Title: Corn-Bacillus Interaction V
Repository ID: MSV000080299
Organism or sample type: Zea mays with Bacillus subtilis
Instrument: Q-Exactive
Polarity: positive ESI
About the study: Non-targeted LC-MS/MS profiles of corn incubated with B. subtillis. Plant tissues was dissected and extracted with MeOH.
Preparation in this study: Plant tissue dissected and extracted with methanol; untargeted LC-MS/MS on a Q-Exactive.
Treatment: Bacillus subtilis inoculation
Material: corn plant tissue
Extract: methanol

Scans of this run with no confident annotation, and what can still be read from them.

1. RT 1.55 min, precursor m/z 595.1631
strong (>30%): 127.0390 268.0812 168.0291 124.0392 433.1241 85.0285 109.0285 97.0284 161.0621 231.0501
Low-mass fragments fit 85.0285 C4H5O2+. Formula: undetermined. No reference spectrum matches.

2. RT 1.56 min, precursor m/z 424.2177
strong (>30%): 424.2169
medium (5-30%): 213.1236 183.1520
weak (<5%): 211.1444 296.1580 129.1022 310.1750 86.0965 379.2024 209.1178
Low-mass fragments fit 86.0965 C5H12N+. Often a marker: 86.0965 (leucine or isoleucine immonium); isomers are possible. Formula: undetermined. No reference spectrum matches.

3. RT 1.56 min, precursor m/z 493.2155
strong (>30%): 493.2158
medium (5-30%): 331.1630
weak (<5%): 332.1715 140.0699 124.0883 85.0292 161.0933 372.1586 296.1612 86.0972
Losses from the precursor: C6H10O5 to 331.1630. Low-mass fragments fit 85.0292 C4H5O2+. Formula: undetermined. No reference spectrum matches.

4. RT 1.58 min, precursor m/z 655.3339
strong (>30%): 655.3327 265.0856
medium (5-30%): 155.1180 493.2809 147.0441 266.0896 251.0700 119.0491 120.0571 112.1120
C34H47N4O9+; most likely C34H46N4O9 as [M+H]+. No structure assigned. Confidence 0.87.
Annotated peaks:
- 112.1120 C7H14N+
- 119.0491 C8H7O+
- 120.0571 C8H8O+•
- 147.0441 C9H7O2+
- 155.1180 C8H15N2O+
- 251.0700 C16H11O3+
- 265.0856 C17H13O3+
- 493.2809 C28H37N4O4+
- 655.3327 C34H47N4O9+ precursor

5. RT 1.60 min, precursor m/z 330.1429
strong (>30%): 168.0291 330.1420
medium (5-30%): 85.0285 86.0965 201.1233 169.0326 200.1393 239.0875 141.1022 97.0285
Tentative composition C15H21N3NaO4+. Another ion of the same compound would help confirm this. Confidence 0.69.
Annotated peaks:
- 85.0285 C4H5O2+
- 86.0965 C5H12N+
- 97.0285 C5H5O2+
- 141.1022 C7H13N2O+
- 168.0291 C7H6NO4+
- 200.1393 C9H18N3O2+
- 201.1233 C9H17N2O3+
- 330.1420 C15H21N3NaO4+ precursor

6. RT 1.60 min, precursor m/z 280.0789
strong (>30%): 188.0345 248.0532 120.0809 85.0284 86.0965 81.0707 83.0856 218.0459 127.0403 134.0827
Losses from the precursor: CH4O to 248.0532. Low-mass fragments fit 120.0809 C8H10N+, 86.0965 C5H12N+, 85.0284 C4H5O2+, 83.0856 C6H11+, 81.0707 C6H9+. Often a marker: 120.0809 (phenylalanine immonium), 86.0965 (leucine or isoleucine immonium); isomers are possible. Formula: undetermined. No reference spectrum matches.

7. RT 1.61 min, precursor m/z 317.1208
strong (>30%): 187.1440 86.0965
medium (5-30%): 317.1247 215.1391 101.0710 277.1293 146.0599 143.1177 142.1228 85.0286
Low-mass fragments fit 101.0710 C4H9N2O+, 86.0965 C5H12N+, 85.0286 C4H5O2+. Often a marker: 86.0965 (leucine or isoleucine immonium); isomers are possible. Formula: undetermined. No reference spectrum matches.

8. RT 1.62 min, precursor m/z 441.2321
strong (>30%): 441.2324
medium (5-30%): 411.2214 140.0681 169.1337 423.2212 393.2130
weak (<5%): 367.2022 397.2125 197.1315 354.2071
Losses from the precursor: H2O to 423.2212, CH2O to 411.2214. Candidate ion formulas, none certain: C18H34N4NaO7+, score 0.16. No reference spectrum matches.

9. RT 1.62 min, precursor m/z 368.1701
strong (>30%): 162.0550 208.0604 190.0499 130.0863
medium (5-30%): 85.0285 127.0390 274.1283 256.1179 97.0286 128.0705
Tentative composition C18H26NO7+. Confidence 0.71.
Annotated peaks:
- 85.0285 C4H5O2+
- 97.0286 C5H5O2+
- 127.0390 C6H7O3+
- 128.0705 C6H10NO2+
- 130.0863 C6H12NO2+
- 162.0550 C9H8NO2+
- 190.0499 C10H8NO3+
- 208.0604 C10H10NO4+
- 256.1179 C12H18NO5+
- 274.1283 C12H20NO6+ (loss of C6H6O)

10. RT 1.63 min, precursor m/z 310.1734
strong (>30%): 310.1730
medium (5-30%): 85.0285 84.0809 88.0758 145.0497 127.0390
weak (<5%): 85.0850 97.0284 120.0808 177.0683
Low-mass fragments fit 88.0758 C4H10NO+, 85.0285 C4H5O2+, 84.0809 C5H10N+. Often a marker: 84.0809 (lysine or pipecolate immonium); isomers are possible. Formula: undetermined. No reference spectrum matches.

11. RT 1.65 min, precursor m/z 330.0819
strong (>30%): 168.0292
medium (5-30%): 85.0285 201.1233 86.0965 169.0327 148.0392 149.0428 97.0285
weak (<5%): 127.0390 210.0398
C13H16NO9+; most likely C13H15NO9 as [M+H]+. No structure assigned. Confidence 0.86.
Annotated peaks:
- 85.0285 C4H5O2+
- 86.0965 C5H12N+
- 97.0285 C5H5O2+
- 127.0390 C6H7O3+
- 148.0392 C8H6NO2+
- 168.0292 C7H6NO4+
- 210.0398 C9H8NO5+

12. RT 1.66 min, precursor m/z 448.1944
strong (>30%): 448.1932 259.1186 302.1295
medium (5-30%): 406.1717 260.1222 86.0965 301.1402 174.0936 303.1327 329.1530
[M+H]+ of C19H25N7O6; best candidate, uncertain: NC1=NC2NCC(CNc3ccc(C(=O)NC(CCC(=O)O)C(=O)O)cc3)NC2C(=O)N1. Class: Carboxylic acids and derivatives. A better scan would help confirm this. Confidence 0.53.
Chance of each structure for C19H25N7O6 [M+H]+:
- NC1=NC2NCC(CNc3ccc(C(=O)NC(CCC(=O)O)C(=O)O)cc3)NC2C(=O)N1 (0.53)
- other (0.47)
Annotated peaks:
- 86.0965 C5H12N+
- 302.1295 C17H14N6+•
- 406.1717 C18H24N5O6+ (loss of CH2N2)
- 448.1932 C19H26N7O6+ precursor

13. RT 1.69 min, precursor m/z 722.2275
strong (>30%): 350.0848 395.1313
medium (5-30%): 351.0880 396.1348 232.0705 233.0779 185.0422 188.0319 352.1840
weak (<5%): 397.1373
Tentative composition C31H41NNaO17+. Confidence 0.77.
Annotated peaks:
- 185.0422 C6H10NaO5+
- 188.0319 C8H7NNaO3+
- 233.0779 C11H14NaO4+

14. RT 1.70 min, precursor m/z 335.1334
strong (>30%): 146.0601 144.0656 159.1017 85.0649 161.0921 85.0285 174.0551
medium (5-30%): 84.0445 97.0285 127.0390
Losses from the precursor: C6H8O6 to 159.1017. Low-mass fragments fit 144.0656 C6H10NO3+, 85.0285 C4H5O2+, 84.0445 C4H6NO+. Often a marker: 84.0445 (glutamate or glutamine fragment); isomers are possible. Formula: undetermined. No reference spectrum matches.

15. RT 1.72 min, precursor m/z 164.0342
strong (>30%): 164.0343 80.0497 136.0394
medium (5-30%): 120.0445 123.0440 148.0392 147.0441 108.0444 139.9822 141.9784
Tentative composition C8H6NO3+. A better scan would help confirm this. Confidence 0.76.
Annotated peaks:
- 80.0497 C5H6N+ (loss of C3O3)
- 108.0444 C6H6NO+ (loss of C2O2)
- 120.0445 C7H6NO+ (loss of CO2)
- 136.0394 C7H6NO2+ (loss of CO)
- 164.0343 C8H6NO3+ precursor
